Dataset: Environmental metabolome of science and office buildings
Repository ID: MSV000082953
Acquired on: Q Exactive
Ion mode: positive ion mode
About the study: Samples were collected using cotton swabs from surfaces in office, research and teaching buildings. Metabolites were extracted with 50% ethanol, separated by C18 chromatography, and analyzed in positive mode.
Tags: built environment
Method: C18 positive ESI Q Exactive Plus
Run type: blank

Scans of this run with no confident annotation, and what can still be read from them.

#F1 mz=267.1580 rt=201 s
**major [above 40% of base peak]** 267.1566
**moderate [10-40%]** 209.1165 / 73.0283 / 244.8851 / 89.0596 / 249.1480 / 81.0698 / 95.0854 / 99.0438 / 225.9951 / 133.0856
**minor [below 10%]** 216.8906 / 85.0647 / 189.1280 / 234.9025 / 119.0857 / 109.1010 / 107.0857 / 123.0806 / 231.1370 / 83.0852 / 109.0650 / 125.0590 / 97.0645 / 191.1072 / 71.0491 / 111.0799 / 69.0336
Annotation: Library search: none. No confident formula. Losses from the precursor: H2O to 249.1480, 2 H2O to 231.1370. Fragments with one fitting formula: 133.0856 C6H13O3+, 123.0806 C8H11O+, 119.0857 C9H11+, 111.0799 C7H11O+, 109.1010 C8H13+, 109.0650 C7H9O+, 107.0857 C8H11+, 99.0438 C5H7O2+, 97.0645 C6H9O+, 95.0854 C7H11+, 89.0596 C4H9O2+, 85.0647 C5H9O+, 83.0852 C6H11+, 81.0698 C6H9+, 73.0283 C3H5O2+, 71.0491 C4H7O+, 69.0336 C4H5O+.

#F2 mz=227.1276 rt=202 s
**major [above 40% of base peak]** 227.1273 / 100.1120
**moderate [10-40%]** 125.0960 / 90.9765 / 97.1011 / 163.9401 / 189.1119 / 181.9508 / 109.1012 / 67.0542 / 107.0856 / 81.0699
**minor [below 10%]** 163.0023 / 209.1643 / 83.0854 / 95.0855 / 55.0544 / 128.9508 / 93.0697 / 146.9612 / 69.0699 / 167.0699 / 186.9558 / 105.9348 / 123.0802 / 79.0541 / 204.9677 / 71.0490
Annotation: C12H19O4+; most likely C12H18O4 as [M+H]+. No structure assigned. Estimated probability 0.89.
Candidates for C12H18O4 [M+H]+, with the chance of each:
C#CCOC(=O)CCCCCCCC(=O)O (in silico) 12%
none of these 88%
Peak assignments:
227.1273: C12H19O4+ (precursor)
189.1119: C9H17O4+ (C3H2 lost)
167.0699: C9H11O3+ (C3H8O lost)
125.0960: C8H13O+
123.0802: C8H11O+
109.1012: C8H13+
107.0856: C8H11+
97.1011: C7H13+
95.0855: C7H11+
93.0697: C7H9+
83.0854: C6H11+
81.0699: C6H9+
79.0541: C6H7+
71.0490: C4H7O+
69.0699: C5H9+
67.0542: C5H7+
55.0544: C4H7+

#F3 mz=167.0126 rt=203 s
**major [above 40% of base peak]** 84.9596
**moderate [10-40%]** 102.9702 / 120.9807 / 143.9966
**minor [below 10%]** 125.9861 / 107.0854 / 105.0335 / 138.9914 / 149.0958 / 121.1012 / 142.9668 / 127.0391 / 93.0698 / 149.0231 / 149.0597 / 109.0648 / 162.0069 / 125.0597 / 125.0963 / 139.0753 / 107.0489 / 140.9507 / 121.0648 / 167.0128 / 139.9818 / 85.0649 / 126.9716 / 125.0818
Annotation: Reads as inorganic or metal-containing ion. Estimated probability 0.80.

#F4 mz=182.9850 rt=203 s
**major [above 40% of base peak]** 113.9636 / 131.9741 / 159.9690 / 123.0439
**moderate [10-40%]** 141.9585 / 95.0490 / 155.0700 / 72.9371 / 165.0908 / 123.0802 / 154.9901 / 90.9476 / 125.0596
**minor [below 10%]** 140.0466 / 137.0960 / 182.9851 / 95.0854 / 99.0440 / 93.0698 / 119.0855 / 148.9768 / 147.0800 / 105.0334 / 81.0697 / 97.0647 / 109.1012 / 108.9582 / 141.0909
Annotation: Reads as iron adduct ion (FeC5H7N2O2+). Estimated probability 0.88.

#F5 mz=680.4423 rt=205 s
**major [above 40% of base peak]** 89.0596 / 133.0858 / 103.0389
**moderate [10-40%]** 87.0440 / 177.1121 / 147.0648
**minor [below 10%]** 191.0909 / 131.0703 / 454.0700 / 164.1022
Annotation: C30H66NO15+; most likely C30H62O15 as [M+NH4]+. No structure assigned. Estimated probability 0.81.
Peak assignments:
191.0909: C8H15O5+
177.1121: C8H17O4+
147.0648: C6H11O4+
133.0858: C6H13O3+
131.0703: C6H11O3+
103.0389: C4H7O3+
89.0596: C4H9O2+
87.0440: C4H7O2+

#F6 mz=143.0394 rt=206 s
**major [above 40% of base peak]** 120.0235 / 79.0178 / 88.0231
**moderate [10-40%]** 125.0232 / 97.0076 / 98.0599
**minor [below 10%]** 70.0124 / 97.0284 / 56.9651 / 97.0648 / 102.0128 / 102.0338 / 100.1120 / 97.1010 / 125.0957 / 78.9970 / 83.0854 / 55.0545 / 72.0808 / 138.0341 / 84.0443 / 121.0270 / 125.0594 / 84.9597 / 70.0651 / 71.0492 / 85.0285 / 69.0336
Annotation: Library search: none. No confident formula. Fragments with one fitting formula: 98.0599 C5H8NO+.

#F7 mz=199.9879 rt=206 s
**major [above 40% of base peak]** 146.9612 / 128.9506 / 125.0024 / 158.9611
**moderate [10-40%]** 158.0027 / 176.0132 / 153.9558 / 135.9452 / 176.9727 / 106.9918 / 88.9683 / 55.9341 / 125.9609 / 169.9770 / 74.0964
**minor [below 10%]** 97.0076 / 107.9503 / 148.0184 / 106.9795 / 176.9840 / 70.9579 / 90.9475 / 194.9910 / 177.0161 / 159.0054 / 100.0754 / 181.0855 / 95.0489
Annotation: Reads as iron adduct ion (FeC5H8N2O3+). Estimated probability 0.95.

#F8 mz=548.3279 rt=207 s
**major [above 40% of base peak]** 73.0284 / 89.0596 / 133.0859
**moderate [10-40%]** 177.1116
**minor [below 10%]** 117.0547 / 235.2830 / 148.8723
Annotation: C23H50NO13+; most likely C23H46O13 as [M+NH4]+. No structure assigned. Likely class: Carboxylic acids and derivatives. Estimated probability 0.87.
Candidates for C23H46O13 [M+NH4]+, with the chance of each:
O=COCCOCCOCCOCCOCCOCCOCCOCCOCCOCCOCCO (in silico) 20%
none of these 80%
Peak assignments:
177.1116: C8H17O4+
133.0859: C6H13O3+
117.0547: C5H9O3+
89.0596: C4H9O2+
73.0284: C3H5O2+

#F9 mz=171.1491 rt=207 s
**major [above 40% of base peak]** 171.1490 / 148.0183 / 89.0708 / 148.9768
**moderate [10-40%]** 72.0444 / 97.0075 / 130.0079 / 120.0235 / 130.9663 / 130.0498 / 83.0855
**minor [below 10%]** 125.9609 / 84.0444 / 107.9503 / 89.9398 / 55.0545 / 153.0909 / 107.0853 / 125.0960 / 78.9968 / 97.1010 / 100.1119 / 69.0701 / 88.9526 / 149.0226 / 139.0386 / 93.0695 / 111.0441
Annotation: Composition C9H19N2O+; not identified further. This scan alone may not settle the call.

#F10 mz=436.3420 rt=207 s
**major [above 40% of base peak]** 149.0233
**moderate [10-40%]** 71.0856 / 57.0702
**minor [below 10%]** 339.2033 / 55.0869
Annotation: [M+NH4]+ of C26H42O4; probably Diisononyl phthalate, CC(C)CCCCCCOC(=O)c1ccccc1C(=O)OCCCCCCC(C)C or a near isomer. Likely class: Benzene and substituted derivatives. Estimated probability 0.80.
Candidates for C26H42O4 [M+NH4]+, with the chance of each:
Diisononyl phthalate, CC(C)CCCCCCOC(=O)c1ccccc1C(=O)OCCCCCCC(C)C 80%
Bis(3,5,5-trimethylhexyl) phthalate, CC(CCOC(=O)c1ccccc1C(=O)OCCC(C)CC(C)(C)C)CC(C)(C)C 6%
Dinonyl phthalate, CCCCCCCCCOC(=O)c1ccccc1C(=O)OCCCCCCCCC 4%
none of these 10%
Peak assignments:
149.0233: C8H5O3+
71.0856: C5H11+
57.0702: C4H9+

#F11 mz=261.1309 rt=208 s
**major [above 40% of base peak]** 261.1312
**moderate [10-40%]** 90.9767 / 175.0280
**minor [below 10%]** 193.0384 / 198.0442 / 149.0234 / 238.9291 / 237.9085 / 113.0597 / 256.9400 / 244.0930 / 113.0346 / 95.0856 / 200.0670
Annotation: Tentative composition C10H22NaO6+. This ion alone may not settle the call.

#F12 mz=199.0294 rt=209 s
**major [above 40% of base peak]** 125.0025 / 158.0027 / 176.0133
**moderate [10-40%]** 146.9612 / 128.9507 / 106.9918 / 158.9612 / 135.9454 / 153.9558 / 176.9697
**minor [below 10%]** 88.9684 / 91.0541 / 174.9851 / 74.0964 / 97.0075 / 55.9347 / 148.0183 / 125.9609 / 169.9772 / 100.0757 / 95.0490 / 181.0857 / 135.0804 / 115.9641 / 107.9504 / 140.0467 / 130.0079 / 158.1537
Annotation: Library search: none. No confident formula.

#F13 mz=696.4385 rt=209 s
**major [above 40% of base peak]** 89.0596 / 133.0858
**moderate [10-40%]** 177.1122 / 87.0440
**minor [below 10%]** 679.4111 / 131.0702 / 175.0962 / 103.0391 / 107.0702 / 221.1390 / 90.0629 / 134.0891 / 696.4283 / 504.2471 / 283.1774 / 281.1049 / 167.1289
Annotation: Likely HO-PEG15-OH, OCCOCCOCCOCCOCCOCCOCCOCCOCCOCCOCCOCCOCCOCCOCCO (C30H62O16, [M+NH4]+). Likely class: Organooxygen compounds. Estimated probability 0.89.
Candidates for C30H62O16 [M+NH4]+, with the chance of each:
HO-PEG15-OH, OCCOCCOCCOCCOCCOCCOCCOCCOCCOCCOCCOCCOCCOCCOCCO 89%
none of these 11%
Peak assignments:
679.4111: C30H63O16+ (NH3 lost)
177.1122: C8H17O4+ (*CCOCCOCCOCCO)
175.0962: C8H15O4+
133.0858: C6H13O3+ (*CCOCCOCCO)
131.0702: C6H11O3+
89.0596: C4H9O2+ (*CCOCCO)
87.0440: C4H7O2+

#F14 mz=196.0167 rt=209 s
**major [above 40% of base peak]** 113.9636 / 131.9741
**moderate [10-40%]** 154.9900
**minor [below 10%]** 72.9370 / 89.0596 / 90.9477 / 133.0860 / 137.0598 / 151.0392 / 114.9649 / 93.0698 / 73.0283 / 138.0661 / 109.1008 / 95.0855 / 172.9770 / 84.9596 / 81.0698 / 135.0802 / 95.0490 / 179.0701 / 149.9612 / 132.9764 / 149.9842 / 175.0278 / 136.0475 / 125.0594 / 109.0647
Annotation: Reads as inorganic or metal-containing ion. Estimated probability 0.80.

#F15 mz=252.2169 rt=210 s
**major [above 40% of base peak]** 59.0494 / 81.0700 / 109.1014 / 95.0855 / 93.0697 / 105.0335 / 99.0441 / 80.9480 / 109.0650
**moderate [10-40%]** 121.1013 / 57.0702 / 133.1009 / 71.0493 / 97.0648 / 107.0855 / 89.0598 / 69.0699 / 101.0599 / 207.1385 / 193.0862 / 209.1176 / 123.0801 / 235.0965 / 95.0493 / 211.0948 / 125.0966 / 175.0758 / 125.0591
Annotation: Tentative composition C12H30NO4+. Estimated probability 0.59.
Peak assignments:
133.1009: C10H13+
125.0966: C8H13O+
123.0801: C8H11O+
121.1013: C9H13+
109.1014: C8H13+
109.0650: C7H9O+
107.0855: C8H11+
101.0599: C5H9O2+
99.0441: C5H7O2+
97.0648: C6H9O+
95.0855: C7H11+
95.0493: C6H7O+
93.0697: C7H9+
89.0598: C4H9O2+
81.0700: C6H9+
71.0493: C4H7O+
69.0699: C5H9+
59.0494: C3H7O+
57.0702: C4H9+
